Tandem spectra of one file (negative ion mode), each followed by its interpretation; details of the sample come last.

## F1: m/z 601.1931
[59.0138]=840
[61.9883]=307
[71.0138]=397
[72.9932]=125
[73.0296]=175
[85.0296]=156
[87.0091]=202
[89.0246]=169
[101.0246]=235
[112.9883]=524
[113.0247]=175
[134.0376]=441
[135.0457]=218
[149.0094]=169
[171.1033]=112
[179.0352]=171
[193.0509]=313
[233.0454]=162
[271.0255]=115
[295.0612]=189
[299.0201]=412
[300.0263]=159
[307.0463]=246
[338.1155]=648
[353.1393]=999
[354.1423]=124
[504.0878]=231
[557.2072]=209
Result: Ion formula probably C30H33O13-. Estimated probability 0.59. Collision energy 27.5.
Annotated peaks: 307.0463 C14H11O8-; 295.0612 C17H11O5-; 233.0454 C12H9O5-; 193.0509 C10H9O4-; 179.0352 C9H7O4-; 171.1033 C9H15O3-; 149.0094 C4H5O6-; 135.0457 C8H7O2-; 134.0376 C8H6O2-•; 113.0247 C5H5O3-; 112.9883 C4HO4-; 101.0246 C4H5O3-; 89.0246 C3H5O3-; 87.0091 C3H3O3-; 85.0296 C4H5O2-; 73.0296 C3H5O2-; 72.9932 C2HO3-; 71.0138 C3H3O2-; 59.0138 C2H3O2-

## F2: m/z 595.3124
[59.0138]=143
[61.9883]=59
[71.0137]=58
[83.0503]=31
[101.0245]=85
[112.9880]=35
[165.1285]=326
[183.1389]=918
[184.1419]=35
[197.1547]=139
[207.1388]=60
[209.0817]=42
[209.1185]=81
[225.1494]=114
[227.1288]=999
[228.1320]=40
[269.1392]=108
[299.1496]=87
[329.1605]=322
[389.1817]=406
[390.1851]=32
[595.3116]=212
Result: Ion C31H47O11-, likely [M-H]- of C31H48O11; structure open. Estimated probability 0.79. Collision energy 27.5.
Annotated peaks: 595.3116 precursor; 389.1817 C18H29O9-; 329.1605 C16H25O7-; 269.1392 C14H21O5-; 227.1288 C12H19O4-; 225.1494 C13H21O3-; 209.1185 C12H17O3-; 209.0817 C11H13O4-; 207.1388 C13H19O2-; 197.1547 C12H21O2-; 183.1389 C11H19O2-; 165.1285 C11H17O-; 101.0245 C4H5O3-; 71.0137 C3H3O2-; 59.0138 C2H3O2-

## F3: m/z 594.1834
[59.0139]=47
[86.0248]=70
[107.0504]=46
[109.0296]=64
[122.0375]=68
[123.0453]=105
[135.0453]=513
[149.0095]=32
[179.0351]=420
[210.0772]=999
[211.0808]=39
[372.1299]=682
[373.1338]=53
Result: Ion formula probably C27H32NO14-. Estimated probability 0.57. Collision energy 27.5.
Annotated peaks: 210.0772 C10H12NO4-; 179.0351 C9H7O4-; 135.0453 C8H7O2-; 123.0453 C7H7O2-; 109.0296 C6H5O2-; 107.0504 C7H7O-; 86.0248 C3H4NO2-; 59.0139 C2H3O2-

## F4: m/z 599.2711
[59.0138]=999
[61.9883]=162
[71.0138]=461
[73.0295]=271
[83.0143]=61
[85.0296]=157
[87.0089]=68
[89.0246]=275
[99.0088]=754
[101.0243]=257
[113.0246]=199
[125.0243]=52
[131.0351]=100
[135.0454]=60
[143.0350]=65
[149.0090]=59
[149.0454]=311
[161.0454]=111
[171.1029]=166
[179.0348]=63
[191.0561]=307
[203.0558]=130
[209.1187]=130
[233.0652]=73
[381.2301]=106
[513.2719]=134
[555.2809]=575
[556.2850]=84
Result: Ion formula probably C29H43O13-. Estimated probability 0.89. Collision energy 27.5.
Annotated peaks: 555.2809 C28H43O11- (loss of CO2); 513.2719 C26H41O10- (loss of C3H2O3); 381.2301 C21H33O6-; 209.1187 C12H17O3-; 203.0558 C8H11O6-; 191.0561 C7H11O6-; 179.0348 C9H7O4-; 171.1029 C9H15O3-; 161.0454 C6H9O5-; 149.0454 C5H9O5-; 149.0090 C4H5O6-; 143.0350 C6H7O4-; 135.0454 C8H7O2-; 131.0351 C5H7O4-; 125.0243 C6H5O3-; 113.0246 C5H5O3-; 101.0243 C4H5O3-; 99.0088 C4H3O3-; 89.0246 C3H5O3-; 87.0089 C3H3O3-; 85.0296 C4H5O2-; 83.0143 C4H3O2-; 73.0295 C3H5O2-; 71.0138 C3H3O2-; 59.0138 C2H3O2-

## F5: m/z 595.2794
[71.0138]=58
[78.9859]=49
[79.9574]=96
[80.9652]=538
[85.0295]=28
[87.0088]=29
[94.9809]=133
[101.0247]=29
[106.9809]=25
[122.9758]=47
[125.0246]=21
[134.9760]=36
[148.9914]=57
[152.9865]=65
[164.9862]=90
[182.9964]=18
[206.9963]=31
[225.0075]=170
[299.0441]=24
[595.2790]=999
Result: A weak lead: SQMG 18:2;O, C27H48O12S, [M-H]-. Estimated probability 0.51. Collision energy 27.5.
Annotated peaks: 595.2790 precursor; 299.0441 C9H15O9S-; 225.0075 C6H9O7S-; 164.9862 C4H5O5S-; 152.9865 C3H5O5S-; 148.9914 C4H5O4S-; 134.9760 C3H3O4S-; 122.9758 C2H3O4S-; 106.9809 C2H3O3S-; 101.0247 C4H5O3-; 94.9809 CH3O3S-; 87.0088 C3H3O3-; 85.0295 C4H5O2-; 80.9652 HO3S-; 78.9859 CH3O2S-; 71.0138 C3H3O2-

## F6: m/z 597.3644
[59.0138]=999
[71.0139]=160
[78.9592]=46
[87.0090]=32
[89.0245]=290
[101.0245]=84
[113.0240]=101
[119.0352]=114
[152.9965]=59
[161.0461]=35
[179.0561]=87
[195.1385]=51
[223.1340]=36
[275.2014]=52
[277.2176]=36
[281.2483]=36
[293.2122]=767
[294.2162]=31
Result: Small ions: 119.0352 C4H7O4-, 101.0245 C4H5O3-, 89.0245 C3H5O3-, 71.0139 C3H3O2-, 59.0138 C2H3O2-. Possible markers: 89.0245 (lactate). Collision energy 27.5.

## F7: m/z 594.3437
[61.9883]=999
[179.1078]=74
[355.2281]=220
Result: Ranked ion formulas (unconfirmed): C35H48NO7-, score 0.85. If C35H48NO7-: main product ions: 355.2281 C23H31O3-, 179.1078 C11H15O2-. Collision energy 27.5.

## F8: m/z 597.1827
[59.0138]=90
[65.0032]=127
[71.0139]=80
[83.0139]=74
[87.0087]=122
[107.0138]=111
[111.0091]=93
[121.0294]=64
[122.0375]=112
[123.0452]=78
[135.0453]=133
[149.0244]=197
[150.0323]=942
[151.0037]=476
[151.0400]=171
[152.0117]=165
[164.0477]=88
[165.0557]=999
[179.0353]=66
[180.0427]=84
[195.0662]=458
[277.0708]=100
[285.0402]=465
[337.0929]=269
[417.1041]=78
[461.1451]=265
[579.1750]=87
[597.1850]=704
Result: Ion C27H33O15-, likely [M-H]- of C27H34O15; structure open. Estimated probability 0.78. Collision energy 27.5.
Annotated peaks: 597.1850 precursor; 579.1750 C27H31O14- (loss of H2O); 417.1041 C17H21O12-; 337.0929 C16H17O8-; 195.0662 C10H11O4-; 179.0353 C9H7O4-; 165.0557 C9H9O3-; 152.0117 C7H4O4-•; 151.0400 C8H7O3-; 150.0323 C8H6O3-•; 149.0244 C8H5O3-; 135.0453 C8H7O2-; 123.0452 C7H7O2-; 122.0375 C7H6O2-•; 121.0294 C7H5O2-; 111.0091 C5H3O3-; 87.0087 C3H3O3-; 83.0139 C4H3O2-; 71.0139 C3H3O2-; 65.0032 C4HO-; 59.0138 C2H3O2-

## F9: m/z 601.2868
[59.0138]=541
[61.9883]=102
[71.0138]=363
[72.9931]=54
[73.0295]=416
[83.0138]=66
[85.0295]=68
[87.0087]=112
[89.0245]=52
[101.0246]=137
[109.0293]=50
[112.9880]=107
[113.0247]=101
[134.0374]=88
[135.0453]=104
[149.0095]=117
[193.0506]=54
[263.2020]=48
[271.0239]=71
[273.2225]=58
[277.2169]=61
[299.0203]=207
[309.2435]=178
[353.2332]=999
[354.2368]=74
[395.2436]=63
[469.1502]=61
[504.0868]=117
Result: Composition C29H45O13-; not identified further. Likely class: Prenol lipids. Estimated probability 0.98. Collision energy 27.5.
Annotated peaks: 309.2435 C19H33O3-; 273.2225 C19H29O-; 263.2020 C17H27O2-; 193.0506 C10H9O4-; 149.0095 C4H5O6-; 135.0453 C8H7O2-; 113.0247 C5H5O3-; 112.9880 C4HO4-; 109.0293 C6H5O2-; 101.0246 C4H5O3-; 89.0245 C3H5O3-; 87.0087 C3H3O3-; 85.0295 C4H5O2-; 83.0138 C4H3O2-; 73.0295 C3H5O2-; 72.9931 C2HO3-; 71.0138 C3H3O2-; 59.0138 C2H3O2-

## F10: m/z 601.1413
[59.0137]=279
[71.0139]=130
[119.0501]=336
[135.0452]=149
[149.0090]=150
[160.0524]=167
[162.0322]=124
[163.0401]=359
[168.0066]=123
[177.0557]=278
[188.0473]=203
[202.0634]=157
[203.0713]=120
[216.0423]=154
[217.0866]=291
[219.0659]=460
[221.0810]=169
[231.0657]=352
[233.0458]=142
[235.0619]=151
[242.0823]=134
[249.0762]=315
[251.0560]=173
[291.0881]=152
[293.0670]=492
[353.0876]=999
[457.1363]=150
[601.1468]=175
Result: Ion formula probably C25H29O17-. Estimated probability 0.83. Collision energy 27.5.
Annotated peaks: 601.1468 precursor; 457.1363 C20H25O12-; 293.0670 C14H13O7-; 291.0881 C15H15O6-; 251.0560 C12H11O6-; 235.0619 C12H11O5-; 233.0458 C12H9O5-; 203.0713 C12H11O3-; 202.0634 C12H10O3-•; 177.0557 C10H9O3-; 168.0066 C7H4O5-•; 163.0401 C9H7O3-; 162.0322 C9H6O3-•; 149.0090 C4H5O6-; 135.0452 C8H7O2-; 119.0501 C8H7O-; 71.0139 C3H3O2-; 59.0137 C2H3O2-

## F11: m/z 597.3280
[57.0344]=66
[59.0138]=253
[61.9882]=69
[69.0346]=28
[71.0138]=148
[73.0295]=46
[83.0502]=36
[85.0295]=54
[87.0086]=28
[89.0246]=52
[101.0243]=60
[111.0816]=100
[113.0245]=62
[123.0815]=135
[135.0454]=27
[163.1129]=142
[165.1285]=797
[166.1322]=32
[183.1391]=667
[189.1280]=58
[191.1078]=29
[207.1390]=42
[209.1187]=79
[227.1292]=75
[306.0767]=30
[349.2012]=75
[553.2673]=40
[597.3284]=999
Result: Small ions: 165.1285 C11H17O-, 163.1129 C11H15O-, 123.0815 C8H11O-, 113.0245 C5H5O3-, 111.0816 C7H11O-, 101.0243 C4H5O3-, 89.0246 C3H5O3-, 85.0295 C4H5O2-, 73.0295 C3H5O2-, 71.0138 C3H3O2-, 59.0138 C2H3O2-, 57.0344 C3H5O-. Collision energy 27.5.

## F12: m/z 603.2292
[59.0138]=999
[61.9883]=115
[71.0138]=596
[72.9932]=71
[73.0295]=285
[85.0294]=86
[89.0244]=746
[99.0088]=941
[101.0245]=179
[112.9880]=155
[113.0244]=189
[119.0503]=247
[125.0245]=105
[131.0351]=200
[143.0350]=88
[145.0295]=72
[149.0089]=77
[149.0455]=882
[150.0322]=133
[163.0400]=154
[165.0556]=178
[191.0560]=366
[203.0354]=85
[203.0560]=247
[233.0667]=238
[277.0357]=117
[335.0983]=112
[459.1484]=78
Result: Ion formula probably C27H39O15-. Estimated probability 0.67. Collision energy 27.5.
Annotated peaks: 335.0983 C13H19O10-; 277.0357 C13H9O7-; 233.0667 C9H13O7-; 203.0560 C8H11O6-; 203.0354 C11H7O4-; 191.0560 C7H11O6-; 165.0556 C9H9O3-; 163.0400 C9H7O3-; 150.0322 C8H6O3-•; 149.0455 C5H9O5-; 149.0089 C4H5O6-; 145.0295 C9H5O2-; 143.0350 C6H7O4-; 131.0351 C5H7O4-; 125.0245 C6H5O3-; 119.0503 C8H7O-; 113.0244 C5H5O3-; 112.9880 C4HO4-; 101.0245 C4H5O3-; 99.0088 C4H3O3-; 89.0244 C3H5O3-; 85.0294 C4H5O2-; 73.0295 C3H5O2-; 72.9932 C2HO3-; 71.0138 C3H3O2-; 59.0138 C2H3O2-

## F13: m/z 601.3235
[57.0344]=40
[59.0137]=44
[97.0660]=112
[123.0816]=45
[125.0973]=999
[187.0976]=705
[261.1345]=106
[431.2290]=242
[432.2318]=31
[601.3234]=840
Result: Ion formula probably C30H49O12-. Collision energy 27.5.
Annotated peaks: 601.3234 precursor; 431.2290 C21H35O9-; 261.1345 C12H21O6-; 187.0976 C9H15O4-; 125.0973 C8H13O-; 123.0816 C8H11O-; 97.0660 C6H9O-; 59.0137 C2H3O2-; 57.0344 C3H5O-

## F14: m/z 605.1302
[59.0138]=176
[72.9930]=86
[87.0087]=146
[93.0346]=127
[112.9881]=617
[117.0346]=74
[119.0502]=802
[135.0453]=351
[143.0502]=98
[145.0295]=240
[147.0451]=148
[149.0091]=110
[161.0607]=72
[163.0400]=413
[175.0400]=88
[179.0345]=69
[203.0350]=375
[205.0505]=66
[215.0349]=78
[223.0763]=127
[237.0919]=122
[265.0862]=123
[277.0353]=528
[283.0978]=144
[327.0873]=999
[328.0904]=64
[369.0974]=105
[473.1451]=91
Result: Ion formula probably C31H25O13-. Estimated probability 0.90. Collision energy 27.5.
Annotated peaks: 327.0873 C18H15O6-; 283.0978 C17H15O4-; 277.0353 C13H9O7-; 237.0919 C16H13O2-; 223.0763 C15H11O2-; 215.0349 C12H7O4-; 205.0505 C11H9O4-; 203.0350 C11H7O4-; 175.0400 C10H7O3-; 163.0400 C9H7O3-; 161.0607 C10H9O2-; 149.0091 C4H5O6-; 147.0451 C9H7O2-; 145.0295 C9H5O2-; 143.0502 C10H7O-; 135.0453 C8H7O2-; 119.0502 C8H7O-; 117.0346 C8H5O-; 112.9881 C4HO4-; 93.0346 C6H5O-; 87.0087 C3H3O3-; 72.9930 C2HO3-; 59.0138 C2H3O2-

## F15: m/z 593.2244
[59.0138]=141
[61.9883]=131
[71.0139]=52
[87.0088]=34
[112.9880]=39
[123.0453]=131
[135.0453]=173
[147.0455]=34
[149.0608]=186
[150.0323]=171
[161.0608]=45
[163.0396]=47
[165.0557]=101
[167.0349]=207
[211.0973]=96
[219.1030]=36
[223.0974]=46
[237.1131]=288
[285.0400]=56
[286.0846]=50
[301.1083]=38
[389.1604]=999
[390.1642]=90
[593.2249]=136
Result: Composition C29H37O13-; not identified further. Estimated probability 0.94. Collision energy 27.5.
Annotated peaks: 593.2249 precursor; 237.1131 C13H17O4-; 223.0974 C12H15O4-; 211.0973 C11H15O4-; 167.0349 C8H7O4-; 165.0557 C9H9O3-; 163.0396 C9H7O3-; 161.0608 C10H9O2-; 150.0323 C8H6O3-•; 149.0608 C9H9O2-; 135.0453 C8H7O2-; 123.0453 C7H7O2-; 71.0139 C3H3O2-; 59.0138 C2H3O2-

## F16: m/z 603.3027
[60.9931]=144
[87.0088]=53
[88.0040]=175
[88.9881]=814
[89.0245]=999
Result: Small ions: 89.0245 C3H5O3-, 87.0088 C3H3O3-. Possible markers: 89.0245 (lactate). Collision energy 27.5.

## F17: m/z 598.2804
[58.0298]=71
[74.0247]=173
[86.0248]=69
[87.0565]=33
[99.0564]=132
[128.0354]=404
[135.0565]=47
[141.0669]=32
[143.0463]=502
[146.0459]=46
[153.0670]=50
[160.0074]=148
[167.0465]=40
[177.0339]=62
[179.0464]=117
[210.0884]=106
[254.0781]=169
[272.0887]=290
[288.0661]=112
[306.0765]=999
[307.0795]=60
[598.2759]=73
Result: Ion C28H44N3O9S-, likely [M-H]- of C28H45N3O9S; structure open. Likely class: Carboxylic acids and derivatives. Estimated probability 0.71. Collision energy 27.5.
Annotated peaks: 598.2759 precursor; 306.0765 C10H16N3O6S-; 288.0661 C10H14N3O5S-; 272.0887 C10H14N3O6-; 254.0781 C10H12N3O5-; 210.0884 C9H12N3O3-; 179.0464 C8H7N2O3-; 177.0339 C5H9N2O3S-; 167.0465 C7H7N2O3-; 160.0074 C5H6NO3S-; 153.0670 C7H9N2O2-; 146.0459 C5H8NO4-; 143.0463 C5H7N2O3-; 135.0565 C7H7N2O-; 128.0354 C5H6NO3-; 99.0564 C4H7N2O-; 86.0248 C3H4NO2-; 74.0247 C2H4NO2-; 58.0298 C2H4NO-

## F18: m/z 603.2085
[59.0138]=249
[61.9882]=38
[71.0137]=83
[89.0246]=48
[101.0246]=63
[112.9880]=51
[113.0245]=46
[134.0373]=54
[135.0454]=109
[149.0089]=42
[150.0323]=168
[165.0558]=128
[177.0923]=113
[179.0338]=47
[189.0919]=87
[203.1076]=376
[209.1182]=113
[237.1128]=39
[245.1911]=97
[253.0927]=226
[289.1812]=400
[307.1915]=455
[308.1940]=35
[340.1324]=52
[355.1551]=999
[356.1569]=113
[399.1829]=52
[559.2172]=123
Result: Ion C30H35O13-, likely [M-H]- of C30H36O13; structure open. Estimated probability 0.71. Collision energy 27.5.
Annotated peaks: 399.1829 C23H27O6-; 355.1551 C21H23O5-; 307.1915 C18H27O4-; 289.1812 C18H25O3-; 253.0927 C9H17O8-; 245.1911 C17H25O-; 209.1182 C12H17O3-; 203.1076 C13H15O2-; 189.0919 C12H13O2-; 177.0923 C11H13O2-; 165.0558 C9H9O3-; 150.0323 C8H6O3-•; 149.0089 C4H5O6-; 135.0454 C8H7O2-; 113.0245 C5H5O3-; 112.9880 C4HO4-; 101.0246 C4H5O3-; 89.0246 C3H5O3-; 71.0137 C3H3O2-; 59.0138 C2H3O2-

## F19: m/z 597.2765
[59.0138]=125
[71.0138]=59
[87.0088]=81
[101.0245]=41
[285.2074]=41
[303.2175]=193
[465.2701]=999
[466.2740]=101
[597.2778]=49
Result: Ion formula probably C26H45O15-. Collision energy 27.5.

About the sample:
Study organism: Pterocarpus macrocarpus
Instrument: Q Exactive
Title: Reference metabolome of Pterocarpus macrocarpus, several tissues, redundant spectra removed
